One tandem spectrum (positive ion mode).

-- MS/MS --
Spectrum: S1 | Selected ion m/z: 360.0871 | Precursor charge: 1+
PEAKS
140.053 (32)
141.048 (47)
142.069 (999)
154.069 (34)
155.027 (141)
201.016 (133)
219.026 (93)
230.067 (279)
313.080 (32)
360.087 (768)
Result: Ranked ion formulas (unconfirmed): C13H18N3O7S+ 0.22. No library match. Retention time: 4.2 min.

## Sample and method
Mass spectrometer: Q Exactive
Preparation in this study: Samples incubated with metal mix (500 uM or 1 mM iron) and analysed by LC-MS/MS on a Q Exactive.
Sample metadata: run type: standard; treatment: no metal added
Study: 10142020 Fe binding compounds
Accession: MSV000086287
